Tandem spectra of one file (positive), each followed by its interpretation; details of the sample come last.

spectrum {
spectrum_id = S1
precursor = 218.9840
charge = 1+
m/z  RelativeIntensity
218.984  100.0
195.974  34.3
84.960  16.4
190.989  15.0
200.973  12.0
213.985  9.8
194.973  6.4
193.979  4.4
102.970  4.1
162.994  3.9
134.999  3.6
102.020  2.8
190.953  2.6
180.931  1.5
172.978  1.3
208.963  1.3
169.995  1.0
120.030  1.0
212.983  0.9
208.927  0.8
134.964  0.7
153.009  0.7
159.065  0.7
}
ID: Likely inorganic or metal-containing ion. Retention 33 s.

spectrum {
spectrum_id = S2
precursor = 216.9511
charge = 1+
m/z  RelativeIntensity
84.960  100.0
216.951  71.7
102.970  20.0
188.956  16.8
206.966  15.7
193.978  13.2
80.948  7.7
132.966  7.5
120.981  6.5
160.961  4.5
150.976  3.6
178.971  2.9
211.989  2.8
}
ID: Likely inorganic or metal-containing ion. Retention 34 s.

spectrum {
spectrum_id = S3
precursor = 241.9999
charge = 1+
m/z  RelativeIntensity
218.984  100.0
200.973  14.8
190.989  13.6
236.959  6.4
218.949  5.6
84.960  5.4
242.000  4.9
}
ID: Likely inorganic or metal-containing ion. Retention 34 s.

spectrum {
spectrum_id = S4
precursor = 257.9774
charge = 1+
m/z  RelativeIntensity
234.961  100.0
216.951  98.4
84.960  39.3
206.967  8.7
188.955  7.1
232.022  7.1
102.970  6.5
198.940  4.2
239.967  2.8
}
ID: Likely inorganic or metal-containing ion. Retention 34 s.

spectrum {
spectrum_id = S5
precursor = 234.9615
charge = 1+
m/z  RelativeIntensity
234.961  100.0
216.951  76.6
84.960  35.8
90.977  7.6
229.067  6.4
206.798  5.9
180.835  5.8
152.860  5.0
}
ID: Likely inorganic or metal-containing ion. Retention 35 s.

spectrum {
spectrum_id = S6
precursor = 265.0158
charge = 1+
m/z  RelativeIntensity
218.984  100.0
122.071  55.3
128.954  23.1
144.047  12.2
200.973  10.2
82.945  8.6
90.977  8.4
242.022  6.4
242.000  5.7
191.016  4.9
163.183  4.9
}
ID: Likely inorganic or metal-containing ion. Retention 35 s.

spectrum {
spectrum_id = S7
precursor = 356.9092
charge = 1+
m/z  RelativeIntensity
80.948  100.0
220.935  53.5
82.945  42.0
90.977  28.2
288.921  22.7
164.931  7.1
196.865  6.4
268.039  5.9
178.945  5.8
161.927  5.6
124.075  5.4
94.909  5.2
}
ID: Likely inorganic or metal-containing ion. Retention 36 s.

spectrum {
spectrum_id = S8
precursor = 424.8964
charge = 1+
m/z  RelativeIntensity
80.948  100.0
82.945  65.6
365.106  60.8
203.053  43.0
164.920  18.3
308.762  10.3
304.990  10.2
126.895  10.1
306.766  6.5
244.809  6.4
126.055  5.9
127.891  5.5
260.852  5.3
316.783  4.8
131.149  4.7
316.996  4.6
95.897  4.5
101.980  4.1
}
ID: Likely inorganic or metal-containing ion. Retention 37 s.

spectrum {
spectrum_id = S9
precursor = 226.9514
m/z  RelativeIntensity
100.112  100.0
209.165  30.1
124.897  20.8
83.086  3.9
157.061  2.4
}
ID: Likely inorganic or metal-containing ion. This scan alone may not settle the call. Retention 37 s.

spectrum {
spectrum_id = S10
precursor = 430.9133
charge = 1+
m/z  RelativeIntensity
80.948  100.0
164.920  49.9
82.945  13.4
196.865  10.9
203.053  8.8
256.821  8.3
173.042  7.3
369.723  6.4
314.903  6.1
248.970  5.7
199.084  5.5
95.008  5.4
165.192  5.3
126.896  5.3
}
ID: Likely inorganic or metal-containing ion. Retention 37 s.

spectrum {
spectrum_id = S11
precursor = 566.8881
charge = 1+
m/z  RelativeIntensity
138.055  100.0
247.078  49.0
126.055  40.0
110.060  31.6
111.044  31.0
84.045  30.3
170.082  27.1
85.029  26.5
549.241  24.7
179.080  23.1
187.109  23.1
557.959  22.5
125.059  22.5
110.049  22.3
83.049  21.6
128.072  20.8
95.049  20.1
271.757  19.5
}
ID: Likely inorganic or metal-containing ion. This scan alone may not settle the call. Retention 38 s.

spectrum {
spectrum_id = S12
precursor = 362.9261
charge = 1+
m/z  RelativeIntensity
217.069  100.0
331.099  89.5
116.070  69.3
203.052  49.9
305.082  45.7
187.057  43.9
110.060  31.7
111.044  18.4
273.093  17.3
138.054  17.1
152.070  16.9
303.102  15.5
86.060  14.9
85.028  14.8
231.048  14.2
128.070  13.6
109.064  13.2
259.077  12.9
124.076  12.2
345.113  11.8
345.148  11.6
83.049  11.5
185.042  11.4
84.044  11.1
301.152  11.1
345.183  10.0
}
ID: Likely inorganic or metal-containing ion. This scan alone may not settle the call. Retention 38 s.

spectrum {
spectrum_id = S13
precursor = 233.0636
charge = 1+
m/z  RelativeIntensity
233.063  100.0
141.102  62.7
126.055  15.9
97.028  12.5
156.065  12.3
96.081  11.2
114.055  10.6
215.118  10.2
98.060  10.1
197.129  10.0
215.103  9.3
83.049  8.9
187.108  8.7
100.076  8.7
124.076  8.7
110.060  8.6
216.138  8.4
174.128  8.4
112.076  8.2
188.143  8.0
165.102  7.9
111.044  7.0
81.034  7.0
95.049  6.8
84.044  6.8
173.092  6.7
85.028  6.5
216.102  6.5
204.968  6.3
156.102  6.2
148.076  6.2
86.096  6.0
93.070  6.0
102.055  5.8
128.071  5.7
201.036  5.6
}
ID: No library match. No formula scored well. By mass alone: 128.071 C6H10NO2+, 126.055 C6H8NO2+, 114.055 C5H8NO2+, 112.076 C6H10NO+, 111.044 C6H7O2+, 110.060 C6H8NO+, 102.055 C4H8NO2+, 98.060 C5H8NO+, 97.028 C5H5O2+, 95.049 C6H7O+, 93.070 C7H9+, 84.044 C4H6NO+, 83.049 C5H7O+, 81.034 C5H5O+. Retention 39 s.

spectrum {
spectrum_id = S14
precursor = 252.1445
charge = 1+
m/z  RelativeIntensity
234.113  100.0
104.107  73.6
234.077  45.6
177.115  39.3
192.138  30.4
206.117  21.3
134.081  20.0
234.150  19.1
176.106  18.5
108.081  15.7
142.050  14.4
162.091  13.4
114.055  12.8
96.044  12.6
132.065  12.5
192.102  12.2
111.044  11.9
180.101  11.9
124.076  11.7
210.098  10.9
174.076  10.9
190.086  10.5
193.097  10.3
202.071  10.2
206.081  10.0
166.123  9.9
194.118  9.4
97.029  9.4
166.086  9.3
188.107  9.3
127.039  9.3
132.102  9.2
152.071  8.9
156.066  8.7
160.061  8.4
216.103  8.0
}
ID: Best ion formula, uncertain: C10H22NO6+. This scan alone may not settle the call. Retention 39 s.

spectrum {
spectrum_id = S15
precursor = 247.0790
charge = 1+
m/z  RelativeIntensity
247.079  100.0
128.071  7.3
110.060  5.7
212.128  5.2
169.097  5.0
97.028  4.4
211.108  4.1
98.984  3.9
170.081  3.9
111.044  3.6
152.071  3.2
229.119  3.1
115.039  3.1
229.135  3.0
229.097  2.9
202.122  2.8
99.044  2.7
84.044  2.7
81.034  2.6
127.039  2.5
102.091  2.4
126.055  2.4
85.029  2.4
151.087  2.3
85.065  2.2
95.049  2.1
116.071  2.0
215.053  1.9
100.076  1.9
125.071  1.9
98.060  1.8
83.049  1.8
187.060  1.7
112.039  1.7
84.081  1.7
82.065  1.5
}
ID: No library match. No formula scored well. Neutral losses: CH4O to 215.053. By mass alone: 170.081 C8H12NO3+, 152.071 C8H10NO2+, 151.087 C8H11N2O+, 128.071 C6H10NO2+, 126.055 C6H8NO2+, 125.071 C6H9N2O+, 116.071 C5H10NO2+, 112.039 C5H6NO2+, 111.044 C6H7O2+, 110.060 C6H8NO+, 100.076 C5H10NO+, 98.060 C5H8NO+, 97.028 C5H5O2+, 95.049 C6H7O+, 85.065 C5H9O+, 85.029 C4H5O2+, 84.081 C5H10N+, 84.044 C4H6NO+, 83.049 C5H7O+, 82.065 C5H8N+, 81.034 C5H5O+. Commonly read as 84.081 (lysine or pipecolate immonium), 84.044 (glutamate or glutamine fragment), though other structures fit. Retention 40 s.

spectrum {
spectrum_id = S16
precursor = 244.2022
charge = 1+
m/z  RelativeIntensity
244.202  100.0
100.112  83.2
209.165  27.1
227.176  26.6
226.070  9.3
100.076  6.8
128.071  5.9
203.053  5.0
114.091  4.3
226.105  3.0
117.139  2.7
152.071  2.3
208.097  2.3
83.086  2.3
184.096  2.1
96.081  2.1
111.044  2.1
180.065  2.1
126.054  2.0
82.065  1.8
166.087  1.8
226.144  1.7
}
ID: Tentatively N'-(6-aminohexyl)hexanediamide, NCCCCCCNC(=O)CCCCC(N)=O (C12H25N3O2, [M+H]+). Retention 41 s.
Structure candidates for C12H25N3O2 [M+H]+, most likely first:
N'-(6-aminohexyl)hexanediamide, NCCCCCCNC(=O)CCCCC(N)=O (0.50)
none of these (0.50)
Annotated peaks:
100.076: C5H10NO+
100.112: C6H14N+
114.091: C6H12NO+
128.071: C6H10NO2+
209.165: C12H21N2O+
227.176: C12H23N2O2+
244.202: C12H26N3O2+ (precursor)

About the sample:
Source given for the study: environmental samples
Mass spectrometer: Q Exactive
Study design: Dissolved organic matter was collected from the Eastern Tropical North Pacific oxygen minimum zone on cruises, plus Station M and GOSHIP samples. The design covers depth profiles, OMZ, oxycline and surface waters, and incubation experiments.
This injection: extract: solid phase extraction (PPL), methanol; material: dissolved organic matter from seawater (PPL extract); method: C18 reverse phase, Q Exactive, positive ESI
Data set: Lab ETNP 2017 and 2018
MassIVE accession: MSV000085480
